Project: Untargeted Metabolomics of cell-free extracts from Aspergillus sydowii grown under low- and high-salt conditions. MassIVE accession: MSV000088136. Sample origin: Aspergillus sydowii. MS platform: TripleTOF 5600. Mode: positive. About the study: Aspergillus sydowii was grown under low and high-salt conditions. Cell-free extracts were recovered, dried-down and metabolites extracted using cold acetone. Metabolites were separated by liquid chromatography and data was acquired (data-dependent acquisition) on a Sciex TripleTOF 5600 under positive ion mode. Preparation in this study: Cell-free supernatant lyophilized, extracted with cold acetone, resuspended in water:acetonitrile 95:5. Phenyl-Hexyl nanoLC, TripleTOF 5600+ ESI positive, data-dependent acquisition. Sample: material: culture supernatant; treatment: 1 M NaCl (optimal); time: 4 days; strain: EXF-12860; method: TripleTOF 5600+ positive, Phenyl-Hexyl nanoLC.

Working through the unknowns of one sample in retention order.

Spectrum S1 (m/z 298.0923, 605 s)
++++ (> 50 %): 136.0616 [C5H6N5+ (C6H10O3S lost)]. ++ (5–20 %): 282.0531. + (≤ 5 %): 163.0424 [C6H11O3S+ (C5H5N5 lost)].
-> Tentatively 5'-methylthioadenosine, CSCC1OC(n2cnc3c(N)ncnc32)C(O)C1O or a related isomer (C11H15N5O3S, [M+H]+).
Ranked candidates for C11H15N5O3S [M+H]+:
  34% 5'-methylthioadenosine, CSCC1OC(n2cnc3c(N)ncnc32)C(O)C1O
  7% CC1(n2cnc3c(N)ncnc32)OC(CO)C(O)C1S
  4% CSC1C(CO)OC(n2cnc3c(N)ncnc32)C1O
  55% something else

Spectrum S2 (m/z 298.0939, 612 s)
++++ (> 50 %): 136.0611 [C5H6N5+ (C6H10O3S lost)], 298.0959 [C11H16N5O3S+ precursor]. ++ (5–20 %): 282.0526. + (≤ 5 %): 163.0428, 253.1262.
-> Tentatively 5'-methylthioadenosine, CSCC1OC(n2cnc3c(N)ncnc32)C(O)C1O or a related isomer (C11H15N5O3S, [M+H]+).
Ranked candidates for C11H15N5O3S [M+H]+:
  34% 5'-methylthioadenosine, CSCC1OC(n2cnc3c(N)ncnc32)C(O)C1O
  7% CC1(n2cnc3c(N)ncnc32)OC(CO)C(O)C1S
  4% CSC1C(CO)OC(n2cnc3c(N)ncnc32)C1O
  55% something else

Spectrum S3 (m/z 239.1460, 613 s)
++++ (> 50 %): 239.1490 [C10H23O6+ precursor]. +++ (20–50 %): 89.0609 [C4H9O2+ from *CCOCCO], 133.0861 [C6H13O3+ from *CCOCCOCCO]. ++ (5–20 %): 151.0994, 177.1111 [C8H17O4+ from *CCOCCOCCOCCO], 195.1207 [C8H19O5+ (C2H4O lost)]. + (≤ 5 %): 193.0454, 221.0771.
-> [M+H]+ of C10H22O6, probably pentaethylene glycol, OCCOCCOCCOCCOCCO. Likely class: Organooxygen compounds.
Ranked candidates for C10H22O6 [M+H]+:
  88% pentaethylene glycol, OCCOCCOCCOCCOCCO
  12% something else

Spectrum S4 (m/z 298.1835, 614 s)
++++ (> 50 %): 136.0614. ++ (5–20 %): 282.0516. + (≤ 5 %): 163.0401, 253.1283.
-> Tentative formulas, best first: C12H28NO7+ 0.10.

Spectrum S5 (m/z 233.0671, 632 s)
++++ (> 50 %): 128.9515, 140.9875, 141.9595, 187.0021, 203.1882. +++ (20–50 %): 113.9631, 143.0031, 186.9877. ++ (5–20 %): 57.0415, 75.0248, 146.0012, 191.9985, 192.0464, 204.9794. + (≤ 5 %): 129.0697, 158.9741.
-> Likely iron adduct ion: FeC8H19NO3+. This scan alone may not settle the call.

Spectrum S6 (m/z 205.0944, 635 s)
++++ (> 50 %): 205.0969 [C11H13N2O2+ precursor]. +++ (20–50 %): 120.0816 [C8H10N+ (C3H3NO2 lost)], 177.1019 [C10H13N2O+ (CO lost)]. ++ (5–20 %): 132.0802 [C9H10N+ (C2H3NO2 lost)]. + (≤ 5 %): 130.0687, 131.0503 [C9H7O+ (C2H6N2O lost)], 148.0739, 149.0240, 159.1294, 160.0756 [C10H10NO+ (CH3NO lost)], 187.0107, 188.0753.
-> Tentatively O=C1CNC(=O)C(Cc2ccccc2)N1 or a related isomer (C11H12N2O2, [M+H]+).
Ranked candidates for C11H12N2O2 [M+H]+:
  56% O=C1CNC(=O)C(Cc2ccccc2)N1
  44% something else

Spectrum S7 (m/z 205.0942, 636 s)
++++ (> 50 %): 120.0822 [C8H10N+ (C3H3NO2 lost)], 177.1028 [C10H13N2O+ (CO lost)]. +++ (20–50 %): 132.0812 [C9H10N+ (C2H3NO2 lost)]. ++ (5–20 %): 130.0625, 131.0520, 148.0771 [C9H10NO+ (C2H3NO lost)], 149.0237, 160.0820, 188.0748. + (≤ 5 %): 160.0697.
-> Tentatively O=C1CNC(=O)C(Cc2ccccc2)N1 or a related isomer (C11H12N2O2, [M+H]+). Likely class: Carboxylic acids and derivatives.
Ranked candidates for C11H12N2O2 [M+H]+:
  55% O=C1CNC(=O)C(Cc2ccccc2)N1
  45% something else

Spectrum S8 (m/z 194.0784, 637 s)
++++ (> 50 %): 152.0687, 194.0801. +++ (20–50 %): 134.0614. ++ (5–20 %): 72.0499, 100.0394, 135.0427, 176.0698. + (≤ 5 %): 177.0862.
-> Neutral losses: C2H2O to 152.0687. Tentative formulas, best first: C8H13NNaO3+ 0.12.
